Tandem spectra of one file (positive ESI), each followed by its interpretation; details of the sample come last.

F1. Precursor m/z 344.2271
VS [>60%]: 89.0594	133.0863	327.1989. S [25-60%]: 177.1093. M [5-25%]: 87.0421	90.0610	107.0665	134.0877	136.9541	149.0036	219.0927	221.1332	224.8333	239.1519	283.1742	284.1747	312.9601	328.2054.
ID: Neutral losses: NH3 to 327.1989. Ion formula probably C14H34NO8+. A better scan would help confirm this. Retention time: 35 s.

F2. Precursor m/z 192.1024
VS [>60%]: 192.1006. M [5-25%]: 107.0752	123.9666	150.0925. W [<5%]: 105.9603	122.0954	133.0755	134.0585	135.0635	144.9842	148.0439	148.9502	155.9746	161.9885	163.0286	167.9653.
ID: Neutral losses: C2H2O to 150.0925. Ion formula probably C11H14NO2+. Retention time: 39 s.

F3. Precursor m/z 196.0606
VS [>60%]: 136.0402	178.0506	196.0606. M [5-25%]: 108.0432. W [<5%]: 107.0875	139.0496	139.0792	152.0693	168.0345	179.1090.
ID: Neutral losses: H2O to 178.0506, C2H4O2 to 136.0402. Likely formula C9H9NO4 ([M+H]+, ion C9H10NO4+). A better scan would help confirm this. Retention time: 43 s.

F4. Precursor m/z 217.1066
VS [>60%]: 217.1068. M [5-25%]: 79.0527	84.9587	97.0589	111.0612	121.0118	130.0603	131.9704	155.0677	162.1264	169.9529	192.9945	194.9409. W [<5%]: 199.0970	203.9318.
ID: Neutral losses: H2O to 199.0970. Ion formula probably C10H17O5+. This ion alone may not settle the call. Retention time: 59 s.

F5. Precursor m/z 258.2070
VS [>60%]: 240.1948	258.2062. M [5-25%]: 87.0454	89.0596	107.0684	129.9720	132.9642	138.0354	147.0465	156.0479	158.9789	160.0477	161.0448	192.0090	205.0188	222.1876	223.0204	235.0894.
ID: Likely formula C14H27NO3 ([M+H]+, ion C14H28NO3+). Retention time: 82 s.

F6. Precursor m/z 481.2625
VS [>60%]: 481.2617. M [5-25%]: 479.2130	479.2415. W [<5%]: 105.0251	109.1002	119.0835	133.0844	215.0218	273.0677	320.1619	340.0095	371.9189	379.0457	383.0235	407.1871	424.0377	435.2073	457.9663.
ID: The ion is C20H42NaO11+. This ion alone may not settle the call. Retention time: 100 s.

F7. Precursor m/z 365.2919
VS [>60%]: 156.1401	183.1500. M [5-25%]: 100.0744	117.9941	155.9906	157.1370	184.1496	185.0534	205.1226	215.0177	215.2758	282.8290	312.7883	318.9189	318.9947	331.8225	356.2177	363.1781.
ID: Ion formula probably C20H37N4O2+. This ion alone may not settle the call. Retention time: 101 s.

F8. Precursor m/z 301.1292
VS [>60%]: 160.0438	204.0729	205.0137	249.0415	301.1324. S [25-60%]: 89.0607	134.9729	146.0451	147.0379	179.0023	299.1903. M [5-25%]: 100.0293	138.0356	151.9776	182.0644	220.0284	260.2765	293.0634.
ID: Small ions: 89.0607 C4H9O2+. No formula scored well. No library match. Retention time: 136 s.

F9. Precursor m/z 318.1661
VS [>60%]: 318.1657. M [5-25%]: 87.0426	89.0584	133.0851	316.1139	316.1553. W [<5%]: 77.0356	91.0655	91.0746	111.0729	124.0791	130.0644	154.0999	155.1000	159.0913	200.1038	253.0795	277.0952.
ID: Small ions: 91.0746 C4H11O2+. No formula scored well. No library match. Retention time: 138 s.

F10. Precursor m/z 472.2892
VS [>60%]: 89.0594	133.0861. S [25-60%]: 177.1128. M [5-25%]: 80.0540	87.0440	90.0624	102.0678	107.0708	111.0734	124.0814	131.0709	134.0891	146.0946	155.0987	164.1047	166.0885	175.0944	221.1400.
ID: Small ions: 133.0861 C6H13O3+, 131.0709 C6H11O3+, 107.0708 C4H11O3+, 89.0594 C4H9O2+, 87.0440 C4H7O2+. No formula scored well. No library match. Retention time: 155 s.

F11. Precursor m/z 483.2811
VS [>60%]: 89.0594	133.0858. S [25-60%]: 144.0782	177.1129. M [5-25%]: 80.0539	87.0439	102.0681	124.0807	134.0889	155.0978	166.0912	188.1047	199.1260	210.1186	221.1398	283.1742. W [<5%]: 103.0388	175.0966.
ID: Small ions: 89.0594 C4H9O2+, 87.0439 C4H7O2+. No formula scored well. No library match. Retention time: 155 s.

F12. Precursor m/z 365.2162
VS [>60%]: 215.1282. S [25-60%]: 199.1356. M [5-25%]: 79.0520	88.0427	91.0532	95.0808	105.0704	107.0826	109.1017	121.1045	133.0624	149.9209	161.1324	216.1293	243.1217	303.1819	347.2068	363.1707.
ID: Neutral losses: H2O to 347.2068. Likely formula C17H32O8 ([M+H]+, ion C17H33O8+). A better scan would help confirm this. Retention time: 163 s.
Structure candidates for C17H32O8 [M+H]+, most likely first: O=C(O)CCCCCCCC(=O)OCCOCCOCCOCCO (in silico) (16%); bis[2-(2-hydroxyethoxy)ethyl] nonanedioate, O=C(CCCCCCCC(=O)OCCOCCO)OCCOCCO (3%); not listed (81%)

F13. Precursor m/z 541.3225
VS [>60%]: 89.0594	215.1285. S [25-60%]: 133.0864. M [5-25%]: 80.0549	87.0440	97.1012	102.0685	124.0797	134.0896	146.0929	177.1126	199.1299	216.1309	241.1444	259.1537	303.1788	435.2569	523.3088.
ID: Likely formula C25H48O12 ([M+H]+, ion C25H49O12+). A better scan would help confirm this. Retention time: 169 s.
Structure candidates for C25H48O12 [M+H]+, most likely first: O=C(O)CCCCCCCC(=O)OCCOCCOCCOCCOCCOCCOCCOCCO (in silico) (15%); not listed (85%)

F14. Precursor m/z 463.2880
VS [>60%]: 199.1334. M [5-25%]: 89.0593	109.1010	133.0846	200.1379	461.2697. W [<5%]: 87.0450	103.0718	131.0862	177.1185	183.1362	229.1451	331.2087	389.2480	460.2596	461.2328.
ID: Small ions: 109.1010 C8H13+, 89.0593 C4H9O2+. No formula scored well. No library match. Retention time: 171 s.

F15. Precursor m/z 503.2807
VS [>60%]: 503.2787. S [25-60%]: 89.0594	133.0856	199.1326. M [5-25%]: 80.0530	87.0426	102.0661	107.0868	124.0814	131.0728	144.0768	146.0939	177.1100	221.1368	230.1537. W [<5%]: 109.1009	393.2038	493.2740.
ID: Small ions: 109.1009 C8H13+, 89.0594 C4H9O2+. No formula scored well. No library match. Retention time: 172 s.

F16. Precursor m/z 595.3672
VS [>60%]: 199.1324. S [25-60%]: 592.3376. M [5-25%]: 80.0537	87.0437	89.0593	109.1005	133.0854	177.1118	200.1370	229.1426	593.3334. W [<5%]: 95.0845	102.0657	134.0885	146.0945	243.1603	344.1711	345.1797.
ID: Small ions: 109.1005 C8H13+, 89.0593 C4H9O2+, 87.0437 C4H7O2+. No formula scored well. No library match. Retention time: 174 s.

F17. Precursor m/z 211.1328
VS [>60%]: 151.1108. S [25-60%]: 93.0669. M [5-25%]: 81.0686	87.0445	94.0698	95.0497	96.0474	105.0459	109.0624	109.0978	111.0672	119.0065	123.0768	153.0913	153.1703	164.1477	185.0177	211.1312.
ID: Neutral losses: C2H4O2 to 151.1108. Likely formula C12H18O3 ([M+H]+, ion C12H19O3+). Retention time: 175 s.

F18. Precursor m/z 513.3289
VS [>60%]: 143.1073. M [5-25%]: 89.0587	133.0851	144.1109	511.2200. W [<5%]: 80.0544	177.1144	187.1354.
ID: [M+H]+ of C24H48O11; best candidate, uncertain: CCCCCC(=O)OCCOCCOCCOCCOCCOCCOCCOCCOCCO. Retention time: 178 s.
Structure candidates for C24H48O11 [M+H]+, most likely first: CCCCCC(=O)OCCOCCOCCOCCOCCOCCOCCOCCOCCO (56%); not listed (44%)

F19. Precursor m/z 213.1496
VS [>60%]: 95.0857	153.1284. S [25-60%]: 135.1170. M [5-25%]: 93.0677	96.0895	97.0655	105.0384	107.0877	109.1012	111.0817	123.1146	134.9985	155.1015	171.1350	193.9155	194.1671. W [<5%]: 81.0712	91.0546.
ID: Neutral losses: C2H4O2 to 153.1284. The ion is C12H21O3+. A better scan would help confirm this. Retention time: 179 s.

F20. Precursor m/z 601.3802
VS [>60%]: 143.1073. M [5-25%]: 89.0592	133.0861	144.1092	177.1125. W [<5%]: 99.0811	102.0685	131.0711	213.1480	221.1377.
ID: Ion formula probably C28H57O13+. Retention time: 179 s.
Structure candidates for C28H56O13 [M+H]+, most likely first: CCCCCC(=O)OCCOCCOCCOCCOCCOCCOCCOCCOCCOCCOCCO (48%); not listed (52%)

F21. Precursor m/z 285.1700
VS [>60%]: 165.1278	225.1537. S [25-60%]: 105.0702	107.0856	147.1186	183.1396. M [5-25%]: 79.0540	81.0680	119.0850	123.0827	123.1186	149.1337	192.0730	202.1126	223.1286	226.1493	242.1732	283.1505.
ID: Likely formula C15H24O5 ([M+H]+, ion C15H25O5+). Retention time: 181 s.

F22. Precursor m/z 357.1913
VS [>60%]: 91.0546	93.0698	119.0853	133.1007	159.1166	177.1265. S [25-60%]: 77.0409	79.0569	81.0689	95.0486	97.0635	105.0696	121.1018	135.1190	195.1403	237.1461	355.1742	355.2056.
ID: Neutral losses: C6H12O6 to 177.1265. Likely formula C18H28O7 ([M+H]+, ion C18H29O7+). Retention time: 184 s.

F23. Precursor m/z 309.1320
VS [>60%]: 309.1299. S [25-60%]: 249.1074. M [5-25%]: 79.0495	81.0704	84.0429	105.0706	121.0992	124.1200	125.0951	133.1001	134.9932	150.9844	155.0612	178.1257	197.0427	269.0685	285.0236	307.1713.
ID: Neutral losses: C6H8O6 to 133.1001. Ion formula probably C14H22NaO6+. A better scan would help confirm this. Retention time: 186 s.

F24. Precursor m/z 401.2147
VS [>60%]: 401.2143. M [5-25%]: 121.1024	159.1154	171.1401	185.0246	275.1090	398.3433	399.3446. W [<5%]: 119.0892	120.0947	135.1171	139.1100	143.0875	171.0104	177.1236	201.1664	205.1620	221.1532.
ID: Small ions: 135.1171 C10H15+. No formula scored well. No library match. Retention time: 204 s.

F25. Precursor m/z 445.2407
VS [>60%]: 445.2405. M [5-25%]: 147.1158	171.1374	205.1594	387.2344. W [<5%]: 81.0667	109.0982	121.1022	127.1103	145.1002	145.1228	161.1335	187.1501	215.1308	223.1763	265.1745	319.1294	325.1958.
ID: Likely formula C20H38O9 ([M+Na]+, ion C20H38NaO9+). A better scan would help confirm this. Retention time: 204 s.
Structure candidates for C20H38O9 [M+Na]+, most likely first: CCCCCCCC(=O)OCCOCCOCCOCCOCCOCC(=O)O (47%); CCCCC(CC)C(=O)OCCOCCOCCOCCOCCOCC(=O)O (6%); not listed (47%)

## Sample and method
Organism: Homo sapiens
MS platform: maXis
Preparation in this study: Swab heads extracted with 90% ethanol, sonicated, dried and resuspended; RP-HPLC (Kinetex C18) with Bruker Impact HD qTOF, positive ESI, data-dependent MS/MS, 13 min gradient.
Material: feces (swab extract)
Extract: 90% ethanol
Method: RP C18 LC-MS/MS positive, maXis qTOF
Project: AMG 500 antibiotics 09222016
Tags: Fecal, American Gut, antibiotic
Accession: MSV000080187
